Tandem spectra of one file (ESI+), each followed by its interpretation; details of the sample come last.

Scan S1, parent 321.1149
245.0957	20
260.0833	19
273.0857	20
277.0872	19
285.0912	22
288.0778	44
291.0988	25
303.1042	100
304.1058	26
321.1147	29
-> Ion formula probably C20H17O4+. Confidence 0.54. Retention time: 153 s.
Peak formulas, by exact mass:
- 245.0957 C18H13O+ (loss of C2H4O3)
- 277.0872 C18H13O3+ (loss of C2H4O)
- 285.0912 C20H13O2+ (loss of 2 H2O)
- 291.0988 C19H15O3+ (loss of CH2O)
- 303.1042 C20H15O3+ (loss of H2O)
- 321.1147 C20H17O4+ (precursor)

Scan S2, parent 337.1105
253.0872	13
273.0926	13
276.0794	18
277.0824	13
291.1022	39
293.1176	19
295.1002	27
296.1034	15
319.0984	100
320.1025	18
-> Likely COc1cccc2c1C(=O)c1ccc3c(c1C2=O)C(=O)CC(C)(O)C3 (C20H16O5, [M+H]+). Confidence 0.84. Retention time: 155 s.
Candidates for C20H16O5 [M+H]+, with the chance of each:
- COc1cccc2c1C(=O)c1ccc3c(c1C2=O)C(=O)CC(C)(O)C3 84%
- something else 16%
Peak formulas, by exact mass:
- 253.0872 C16H13O3+ (loss of C4H4O2)
- 273.0926 C19H13O2+ (loss of CH2O2 + H2O)
- 291.1022 C19H15O3+ (loss of CH2O2)
- 293.1176 C19H17O3+ (loss of CO2)
- 319.0984 C20H15O4+ (loss of H2O)

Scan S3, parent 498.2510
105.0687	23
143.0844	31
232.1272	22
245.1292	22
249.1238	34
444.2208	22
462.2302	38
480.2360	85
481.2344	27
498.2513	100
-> Losses from the precursor: H2O to 480.2360, 2 H2O to 462.2302, 3 H2O to 444.2208. Retention time: 156 s.

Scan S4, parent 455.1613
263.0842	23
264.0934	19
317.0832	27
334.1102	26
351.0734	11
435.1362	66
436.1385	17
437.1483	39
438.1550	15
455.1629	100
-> Losses from the precursor: H2O to 437.1483. Ranked ion formulas (unconfirmed): C27H23N2O5+, score 0.23. Retention time: 156 s.

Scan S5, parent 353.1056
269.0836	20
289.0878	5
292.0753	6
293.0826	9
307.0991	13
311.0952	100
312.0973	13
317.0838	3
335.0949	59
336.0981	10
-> Composition C20H17O6+; not identified further. Retention time: 161 s.

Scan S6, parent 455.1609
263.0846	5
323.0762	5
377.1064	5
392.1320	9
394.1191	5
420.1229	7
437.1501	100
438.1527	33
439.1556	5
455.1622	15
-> Losses from the precursor: H2O to 437.1501. Ranked ion formulas (unconfirmed): C20H28N2O8P+, score 0.36; C27H23N2O5+, score 0.25. Retention time: 163 s.

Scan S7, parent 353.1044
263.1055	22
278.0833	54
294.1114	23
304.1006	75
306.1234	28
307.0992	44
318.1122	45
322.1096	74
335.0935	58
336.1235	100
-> Composition C20H17O6+; not identified further. Some main peaks are unassigned, so the spectrum may be mixed. Retention time: 168 s.

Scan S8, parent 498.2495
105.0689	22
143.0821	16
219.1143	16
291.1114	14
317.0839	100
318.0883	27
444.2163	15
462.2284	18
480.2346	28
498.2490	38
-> Losses from the precursor: H2O to 480.2346, 2 H2O to 462.2284, 3 H2O to 444.2163. Retention time: 169 s.

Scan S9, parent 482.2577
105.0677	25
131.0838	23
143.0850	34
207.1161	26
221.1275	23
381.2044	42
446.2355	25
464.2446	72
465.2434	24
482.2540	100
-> Ion formula probably C28H36NO6+. Confidence 0.75. Retention time: 170 s.
Peak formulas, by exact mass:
- 131.0838 C10H11+
- 143.0850 C11H11+
- 207.1161 C16H15+
- 381.2044 C24H29O4+
- 446.2355 C28H32NO4+ (loss of 2 H2O)
- 464.2446 C28H34NO5+ (loss of H2O)
- 482.2540 C28H36NO6+ (precursor)

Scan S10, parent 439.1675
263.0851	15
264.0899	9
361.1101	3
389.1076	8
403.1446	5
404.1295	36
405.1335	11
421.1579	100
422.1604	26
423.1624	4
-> Losses from the precursor: H2O to 421.1579, H2O + NH3 to 404.1295. Ranked ion formulas (unconfirmed): C27H23N2O4+, score 0.42. Retention time: 171 s.

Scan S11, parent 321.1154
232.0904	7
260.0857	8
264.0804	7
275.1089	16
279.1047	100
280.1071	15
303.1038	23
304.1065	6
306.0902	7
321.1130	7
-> Ion formula probably C20H17O4+. Confidence 0.77. Retention time: 176 s.
Peak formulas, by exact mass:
- 275.1089 C19H15O2+ (loss of CH2O2)
- 279.1047 C18H15O3+ (loss of C2H2O)
- 303.1038 C20H15O3+ (loss of H2O)
- 321.1130 C20H17O4+ (precursor)

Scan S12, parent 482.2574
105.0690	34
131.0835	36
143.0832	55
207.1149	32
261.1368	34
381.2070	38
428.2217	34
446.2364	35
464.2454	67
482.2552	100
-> Ion formula probably C28H36NO6+. Confidence 0.75. Retention time: 179 s.
Peak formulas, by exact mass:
- 105.0690 C8H9+
- 207.1149 C16H15+
- 381.2070 C24H29O4+
- 428.2217 C28H30NO3+ (loss of 3 H2O)
- 446.2364 C28H32NO4+ (loss of 2 H2O)
- 464.2454 C28H34NO5+ (loss of H2O)
- 482.2552 C28H36NO6+ (precursor)

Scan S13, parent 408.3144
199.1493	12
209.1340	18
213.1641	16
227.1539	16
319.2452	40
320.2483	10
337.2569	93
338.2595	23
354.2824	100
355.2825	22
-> Ion C24H42NO4+, likely [M+H]+ of C24H41NO4; structure open. Likely class: Steroids and steroid derivatives. Confidence 0.88. Retention time: 182 s.
Candidates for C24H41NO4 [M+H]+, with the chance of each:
- CC(CCC(N)=O)C1CCC2C3C(O)CC4CC(O)CCC4(C)C3CC(O)C12C 45%
- CC(CCC(=O)O)C1CCC2C3C(O)CC4CC(N)CCC4(C)C3CC(O)C12C 5%
- something else 50%
Peak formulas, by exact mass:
- 199.1493 C15H19+
- 209.1340 C16H17+
- 213.1641 C16H21+
- 319.2452 C24H31+ (loss of H11NO4)
- 354.2824 C24H36NO+ (loss of 3 H2O)
- 355.2825 C21H39O4+ (loss of C3H3N)

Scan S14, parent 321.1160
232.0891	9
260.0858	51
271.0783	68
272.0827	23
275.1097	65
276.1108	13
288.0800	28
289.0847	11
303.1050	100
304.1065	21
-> Ion C20H17O4+, likely [M+H]+ of C20H16O4; structure open. Confidence 0.77. Retention time: 194 s.
Peak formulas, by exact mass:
- 271.0783 C19H11O2+ (loss of CH6O2)
- 275.1097 C19H15O2+ (loss of CH2O2)
- 303.1050 C20H15O3+ (loss of H2O)

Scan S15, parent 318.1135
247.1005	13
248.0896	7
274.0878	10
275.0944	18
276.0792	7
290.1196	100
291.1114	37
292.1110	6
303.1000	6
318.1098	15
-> Ion formula probably C20H16NO3+. Confidence 0.53. Retention time: 204 s.
Peak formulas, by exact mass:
- 274.0878 C18H12NO2+ (loss of C2H4O)
- 290.1196 C19H16NO2+ (loss of CO)
- 318.1098 C20H16NO3+ (precursor)

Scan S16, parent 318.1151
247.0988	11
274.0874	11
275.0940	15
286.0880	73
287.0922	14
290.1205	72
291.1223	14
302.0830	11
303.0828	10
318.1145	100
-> Ion C20H16NO3+, likely [M+H]+ of C20H15NO3; structure open. Confidence 0.78. Retention time: 206 s.
Peak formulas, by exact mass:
- 274.0874 C18H12NO2+ (loss of C2H4O)
- 286.0880 C19H12NO2+ (loss of CH4O)
- 290.1205 C19H16NO2+ (loss of CO)
- 302.0830 C19H12NO3+ (loss of CH4)
- 318.1145 C20H16NO3+ (precursor)

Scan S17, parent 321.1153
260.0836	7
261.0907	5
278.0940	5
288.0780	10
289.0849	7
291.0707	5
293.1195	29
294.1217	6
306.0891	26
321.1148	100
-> Ion formula probably C20H17O4+. Confidence 0.50. Retention time: 221 s.
Peak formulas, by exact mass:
- 261.0907 C18H13O2+ (loss of C2H4O2)
- 289.0849 C19H13O3+ (loss of CH4O)
- 293.1195 C19H17O3+ (loss of CO)
- 321.1148 C20H17O4+ (precursor)

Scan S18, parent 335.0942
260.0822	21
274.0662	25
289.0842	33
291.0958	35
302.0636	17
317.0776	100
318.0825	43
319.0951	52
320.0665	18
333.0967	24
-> Ion formula probably C20H15O5+. Retention time: 226 s.

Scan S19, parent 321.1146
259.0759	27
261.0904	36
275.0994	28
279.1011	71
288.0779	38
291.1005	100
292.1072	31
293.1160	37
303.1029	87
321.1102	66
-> Ion C20H17O4+, likely [M+H]+ of C20H16O4; structure open. Confidence 0.75. Retention time: 228 s.
Peak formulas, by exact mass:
- 259.0759 C18H11O2+ (loss of C2H6O2)
- 261.0904 C18H13O2+ (loss of C2H4O2)
- 279.1011 C18H15O3+ (loss of C2H2O)
- 291.1005 C19H15O3+ (loss of CH2O)
- 293.1160 C19H17O3+ (loss of CO)
- 303.1029 C20H15O3+ (loss of H2O)
- 321.1102 C20H17O4+ (precursor)

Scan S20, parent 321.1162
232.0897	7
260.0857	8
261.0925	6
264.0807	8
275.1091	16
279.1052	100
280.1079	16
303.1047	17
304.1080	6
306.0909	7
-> Ion formula probably C20H17O4+. Some main peaks are unassigned, so the spectrum may be mixed. Retention time: 230 s.

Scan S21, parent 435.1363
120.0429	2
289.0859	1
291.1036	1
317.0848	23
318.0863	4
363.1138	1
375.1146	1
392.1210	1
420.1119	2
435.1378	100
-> Ranked ion formulas (unconfirmed): C27H19N2O4+, score 0.34. Retention time: 231 s.

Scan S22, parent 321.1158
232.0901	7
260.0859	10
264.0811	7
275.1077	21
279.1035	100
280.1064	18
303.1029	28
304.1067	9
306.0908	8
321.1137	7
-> Ion formula probably C20H17O4+. Confidence 0.77. Retention time: 233 s.
Peak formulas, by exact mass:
- 275.1077 C19H15O2+ (loss of CH2O2)
- 279.1035 C18H15O3+ (loss of C2H2O)
- 303.1029 C20H15O3+ (loss of H2O)
- 321.1137 C20H17O4+ (precursor)

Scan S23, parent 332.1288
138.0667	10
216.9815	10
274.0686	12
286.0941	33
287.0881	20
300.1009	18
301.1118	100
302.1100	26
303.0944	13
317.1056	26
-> Reads as iron adduct ion (FeC14H28O5+). Confidence 0.67. Retention time: 241 s.

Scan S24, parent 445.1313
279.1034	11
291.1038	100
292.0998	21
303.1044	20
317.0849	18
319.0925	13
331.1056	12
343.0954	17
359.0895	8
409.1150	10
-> Ranked ion formulas (unconfirmed): C18H25N2O9S+, score 0.20. Retention time: 243 s.

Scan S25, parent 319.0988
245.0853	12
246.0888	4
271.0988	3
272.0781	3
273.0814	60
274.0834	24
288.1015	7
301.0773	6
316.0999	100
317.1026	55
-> Ion formula probably C20H15O4+. A better scan would help confirm this. Some main peaks are unassigned, so the spectrum may be mixed. Retention time: 244 s.

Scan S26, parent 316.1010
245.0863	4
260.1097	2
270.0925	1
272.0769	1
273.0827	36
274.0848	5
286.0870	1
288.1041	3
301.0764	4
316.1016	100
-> Ranked ion formulas (unconfirmed): C17H15FNO4+, score 0.51. Top candidate: [M+H]+ of C17H14FNO4. If C17H15FNO4+: main product ions: 288.1041 C16H15FNO3+, 260.1097 C15H15FNO2+. Retention time: 245 s.

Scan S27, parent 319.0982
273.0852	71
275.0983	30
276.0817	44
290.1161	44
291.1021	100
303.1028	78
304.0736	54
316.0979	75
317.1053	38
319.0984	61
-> Ion formula probably C20H15O4+. Some main peaks are unassigned, so the spectrum may be mixed. Retention time: 262 s.

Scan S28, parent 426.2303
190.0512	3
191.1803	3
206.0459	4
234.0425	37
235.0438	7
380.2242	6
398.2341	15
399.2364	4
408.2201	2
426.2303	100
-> Ion formula probably C25H32NO5+. Retention time: 263 s.

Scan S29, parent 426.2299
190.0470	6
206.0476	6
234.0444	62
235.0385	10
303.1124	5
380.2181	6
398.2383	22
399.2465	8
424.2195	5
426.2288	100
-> Ion formula probably C25H32NO5+. A better scan would help confirm this. Confidence 0.85. Retention time: 271 s.
Peak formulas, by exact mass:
- 380.2181 C24H30NO3+ (loss of CH2O2)
- 426.2288 C25H32NO5+ (precursor)

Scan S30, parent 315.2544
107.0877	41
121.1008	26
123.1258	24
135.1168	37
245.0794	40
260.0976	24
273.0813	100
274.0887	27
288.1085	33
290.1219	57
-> Ion formula probably C18H35O4+. Some main peaks are unassigned, so the spectrum may be mixed. Retention time: 276 s.

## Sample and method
Organism or sample type: Streptomyces sp. QL37
Mass spectrometer: microTOF LC
Preparation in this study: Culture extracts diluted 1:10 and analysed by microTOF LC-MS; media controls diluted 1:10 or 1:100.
Medium: R5 medium
Genotype: knockout of lugOIV
Title: Streptomyces species QL37 standards
Tags: standards, pure compounds
